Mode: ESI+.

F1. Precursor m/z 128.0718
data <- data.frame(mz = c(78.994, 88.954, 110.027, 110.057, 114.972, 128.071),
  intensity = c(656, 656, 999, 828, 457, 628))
Best ion formula, uncertain: C6H10NO2+. A better scan would help confirm this. tR 92 s.

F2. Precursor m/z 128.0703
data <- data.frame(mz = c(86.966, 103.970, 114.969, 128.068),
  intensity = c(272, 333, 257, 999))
Best ion formula, uncertain: C6H10NO2+. tR 103 s.

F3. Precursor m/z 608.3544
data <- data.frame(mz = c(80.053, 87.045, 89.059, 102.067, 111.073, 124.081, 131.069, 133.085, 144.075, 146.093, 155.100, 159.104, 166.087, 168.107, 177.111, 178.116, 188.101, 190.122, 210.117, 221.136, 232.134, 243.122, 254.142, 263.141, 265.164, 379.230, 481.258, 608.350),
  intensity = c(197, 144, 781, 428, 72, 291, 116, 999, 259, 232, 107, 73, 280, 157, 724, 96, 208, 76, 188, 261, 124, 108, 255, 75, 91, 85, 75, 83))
Fragments with one fitting formula: 89.059 C4H9O2+, 87.045 C4H7O2+. No formula scored well. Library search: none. tR 252 s.

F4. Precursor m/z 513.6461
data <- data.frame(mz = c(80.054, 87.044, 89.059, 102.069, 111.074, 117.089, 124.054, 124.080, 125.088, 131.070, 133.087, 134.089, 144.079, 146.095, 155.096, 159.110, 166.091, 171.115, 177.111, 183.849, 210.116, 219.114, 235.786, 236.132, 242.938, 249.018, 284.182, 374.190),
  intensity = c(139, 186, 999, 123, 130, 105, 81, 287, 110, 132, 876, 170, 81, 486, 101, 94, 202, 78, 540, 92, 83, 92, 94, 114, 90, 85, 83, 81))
Fragments with one fitting formula: 89.059 C4H9O2+, 87.044 C4H7O2+. No formula scored well. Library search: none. tR 253 s.

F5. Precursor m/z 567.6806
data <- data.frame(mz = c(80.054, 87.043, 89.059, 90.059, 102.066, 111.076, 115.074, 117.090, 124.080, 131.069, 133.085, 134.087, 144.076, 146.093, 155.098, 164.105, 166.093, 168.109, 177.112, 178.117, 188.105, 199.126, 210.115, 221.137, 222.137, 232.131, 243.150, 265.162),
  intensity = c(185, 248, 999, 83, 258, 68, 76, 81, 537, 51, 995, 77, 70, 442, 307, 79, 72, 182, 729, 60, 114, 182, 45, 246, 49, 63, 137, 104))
Fragments with one fitting formula: 144.076 C5H10N3O2+, 89.059 C4H9O2+. No formula scored well. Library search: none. tR 257 s.

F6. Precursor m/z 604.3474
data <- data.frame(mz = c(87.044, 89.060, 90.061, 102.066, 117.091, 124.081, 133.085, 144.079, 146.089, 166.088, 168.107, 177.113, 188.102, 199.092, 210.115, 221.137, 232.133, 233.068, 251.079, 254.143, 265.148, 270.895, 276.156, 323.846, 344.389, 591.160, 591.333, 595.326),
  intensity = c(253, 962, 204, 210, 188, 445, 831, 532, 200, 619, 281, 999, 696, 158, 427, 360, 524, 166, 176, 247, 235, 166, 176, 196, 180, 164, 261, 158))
Fragments with one fitting formula: 89.060 C4H9O2+, 87.044 C4H7O2+. No formula scored well. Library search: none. tR 257 s.

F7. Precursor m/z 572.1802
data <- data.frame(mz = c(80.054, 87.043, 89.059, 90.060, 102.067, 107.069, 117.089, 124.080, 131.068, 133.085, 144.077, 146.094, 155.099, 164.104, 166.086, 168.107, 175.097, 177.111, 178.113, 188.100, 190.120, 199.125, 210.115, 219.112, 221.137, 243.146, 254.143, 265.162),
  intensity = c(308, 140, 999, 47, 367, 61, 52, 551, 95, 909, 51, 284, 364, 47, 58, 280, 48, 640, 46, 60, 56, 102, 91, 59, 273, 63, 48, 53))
Fragments with one fitting formula: 107.069 C4H11O3+, 89.059 C4H9O2+, 87.043 C4H7O2+. No formula scored well. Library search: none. tR 258 s.

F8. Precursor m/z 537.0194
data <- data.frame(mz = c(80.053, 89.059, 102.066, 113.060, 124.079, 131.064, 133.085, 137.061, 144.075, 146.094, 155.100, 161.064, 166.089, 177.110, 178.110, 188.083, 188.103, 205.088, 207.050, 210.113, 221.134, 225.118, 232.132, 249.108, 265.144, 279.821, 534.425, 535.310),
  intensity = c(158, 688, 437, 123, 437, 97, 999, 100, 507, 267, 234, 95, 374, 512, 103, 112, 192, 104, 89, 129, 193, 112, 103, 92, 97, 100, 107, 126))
Fragments with one fitting formula: 137.061 C8H9O2+, 113.060 C6H9O2+, 89.059 C4H9O2+. No formula scored well. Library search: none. tR 259 s.

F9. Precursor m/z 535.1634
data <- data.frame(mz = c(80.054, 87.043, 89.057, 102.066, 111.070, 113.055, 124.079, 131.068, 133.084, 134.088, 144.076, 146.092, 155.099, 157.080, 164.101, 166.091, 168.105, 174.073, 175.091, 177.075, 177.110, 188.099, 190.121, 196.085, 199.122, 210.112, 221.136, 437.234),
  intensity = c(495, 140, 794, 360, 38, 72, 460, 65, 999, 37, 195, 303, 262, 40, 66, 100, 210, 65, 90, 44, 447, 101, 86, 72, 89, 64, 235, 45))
Fragments with one fitting formula: 146.092 C5H12N3O2+, 144.076 C5H10N3O2+, 87.043 C4H7O2+. No formula scored well. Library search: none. tR 260 s.

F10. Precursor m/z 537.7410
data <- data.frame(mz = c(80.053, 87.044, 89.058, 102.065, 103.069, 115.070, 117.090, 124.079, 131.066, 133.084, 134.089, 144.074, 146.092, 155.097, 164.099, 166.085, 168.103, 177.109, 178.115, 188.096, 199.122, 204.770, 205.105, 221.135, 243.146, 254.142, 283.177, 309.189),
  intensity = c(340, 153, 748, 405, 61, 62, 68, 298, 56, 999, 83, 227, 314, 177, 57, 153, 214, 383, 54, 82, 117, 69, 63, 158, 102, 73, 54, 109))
Fragments with one fitting formula: 146.092 C5H12N3O2+, 102.065 C3H8N3O+, 87.044 C4H7O2+. No formula scored well. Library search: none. tR 261 s.

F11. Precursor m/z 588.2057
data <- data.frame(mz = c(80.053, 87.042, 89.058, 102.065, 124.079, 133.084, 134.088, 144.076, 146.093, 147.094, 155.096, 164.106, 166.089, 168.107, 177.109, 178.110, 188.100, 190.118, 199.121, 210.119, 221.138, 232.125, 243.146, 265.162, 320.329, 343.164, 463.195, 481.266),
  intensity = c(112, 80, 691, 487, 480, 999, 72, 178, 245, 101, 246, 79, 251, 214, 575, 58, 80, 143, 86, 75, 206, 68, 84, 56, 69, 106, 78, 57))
Fragments with one fitting formula: 144.076 C5H10N3O2+, 102.065 C3H8N3O+. No formula scored well. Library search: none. tR 263 s.

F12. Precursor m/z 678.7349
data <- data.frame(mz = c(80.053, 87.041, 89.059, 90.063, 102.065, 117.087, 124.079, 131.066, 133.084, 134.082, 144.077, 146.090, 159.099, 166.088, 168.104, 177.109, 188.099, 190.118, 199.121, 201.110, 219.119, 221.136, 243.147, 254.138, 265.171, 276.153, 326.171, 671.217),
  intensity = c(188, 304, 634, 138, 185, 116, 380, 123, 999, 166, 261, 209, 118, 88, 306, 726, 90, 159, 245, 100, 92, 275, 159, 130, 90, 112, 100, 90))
Fragments with one fitting formula: 166.088 C9H12NO2+, 89.059 C4H9O2+. No formula scored well. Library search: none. tR 264 s.

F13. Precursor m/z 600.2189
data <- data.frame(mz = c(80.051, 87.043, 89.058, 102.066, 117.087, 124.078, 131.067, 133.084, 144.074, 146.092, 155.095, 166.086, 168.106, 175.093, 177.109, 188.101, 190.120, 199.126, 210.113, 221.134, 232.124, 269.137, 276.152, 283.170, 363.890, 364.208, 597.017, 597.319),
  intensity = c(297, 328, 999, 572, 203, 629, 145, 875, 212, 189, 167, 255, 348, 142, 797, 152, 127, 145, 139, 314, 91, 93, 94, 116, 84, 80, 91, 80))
Fragments with one fitting formula: 146.092 C5H12N3O2+, 87.043 C4H7O2+. No formula scored well. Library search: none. tR 264 s.

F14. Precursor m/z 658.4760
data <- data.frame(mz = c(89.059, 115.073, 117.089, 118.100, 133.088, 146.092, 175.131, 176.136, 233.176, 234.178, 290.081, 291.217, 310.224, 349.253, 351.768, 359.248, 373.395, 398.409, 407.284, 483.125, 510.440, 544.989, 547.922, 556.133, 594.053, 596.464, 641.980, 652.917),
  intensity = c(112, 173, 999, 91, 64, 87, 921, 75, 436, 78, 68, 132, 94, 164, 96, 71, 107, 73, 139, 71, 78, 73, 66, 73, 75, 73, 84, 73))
Best ion formula, uncertain: C32H68NO12+. The call may need more than this one scan. Some main peaks are unassigned, so the spectrum may be mixed. tR 310 s.

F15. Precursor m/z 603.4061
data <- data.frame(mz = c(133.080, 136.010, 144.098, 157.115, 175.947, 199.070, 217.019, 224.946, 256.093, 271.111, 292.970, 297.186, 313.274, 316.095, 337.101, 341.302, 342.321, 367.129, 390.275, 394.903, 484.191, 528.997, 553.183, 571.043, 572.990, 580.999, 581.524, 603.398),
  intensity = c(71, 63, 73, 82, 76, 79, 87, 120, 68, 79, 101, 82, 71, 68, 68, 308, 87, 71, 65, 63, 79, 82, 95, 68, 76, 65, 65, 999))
No formula scored well. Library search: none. tR 347 s.

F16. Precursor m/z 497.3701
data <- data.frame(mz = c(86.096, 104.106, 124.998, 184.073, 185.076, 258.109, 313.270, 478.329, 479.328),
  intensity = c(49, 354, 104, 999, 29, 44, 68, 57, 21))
Best ion formula, uncertain: C24H54N2O6P+. This ion alone may not settle the call. tR 375 s.
Fragment ions: 86.096 C5H12N+ | 184.073 C5H15NO4P+ | 258.109 C8H21NO6P+

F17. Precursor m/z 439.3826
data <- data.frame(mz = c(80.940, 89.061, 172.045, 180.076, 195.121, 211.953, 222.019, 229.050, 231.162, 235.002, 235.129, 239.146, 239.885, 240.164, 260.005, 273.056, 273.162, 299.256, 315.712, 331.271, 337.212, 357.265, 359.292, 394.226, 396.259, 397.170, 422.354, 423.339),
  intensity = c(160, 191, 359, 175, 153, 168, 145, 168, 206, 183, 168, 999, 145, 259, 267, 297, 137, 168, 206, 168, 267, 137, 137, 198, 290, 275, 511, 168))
Neutral losses: NH3 to 422.354. Fragments with one fitting formula: 89.061 C4H9O2+. No formula scored well. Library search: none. tR 404 s.

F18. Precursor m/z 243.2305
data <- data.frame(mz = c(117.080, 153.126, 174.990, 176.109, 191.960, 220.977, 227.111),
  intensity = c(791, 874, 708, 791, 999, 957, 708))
Best ion formula, uncertain: C15H31O2+. A better scan would help confirm this. tR 424 s.

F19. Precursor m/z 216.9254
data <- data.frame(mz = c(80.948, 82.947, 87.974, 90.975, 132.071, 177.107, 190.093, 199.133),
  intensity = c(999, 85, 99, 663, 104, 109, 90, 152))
Reads as salt cluster ion (C2O2ClF3Na3+). A better scan would help confirm this. tR 592 s.

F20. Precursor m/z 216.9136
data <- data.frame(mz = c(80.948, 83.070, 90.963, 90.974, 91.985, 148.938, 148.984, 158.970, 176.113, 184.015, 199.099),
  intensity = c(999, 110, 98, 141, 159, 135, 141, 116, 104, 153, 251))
Likely inorganic or metal-containing ion. A better scan would help confirm this. tR 596 s.

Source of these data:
Species: Homo sapiens
MS platform: impact
Time: day 12
Clinical group: healthy
Material: feces
Extract: ethanol-water (9:1)
Method: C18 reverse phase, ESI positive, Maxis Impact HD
Project: Malawi Legume Study
Keywords: Stool, metabolomics
Accession: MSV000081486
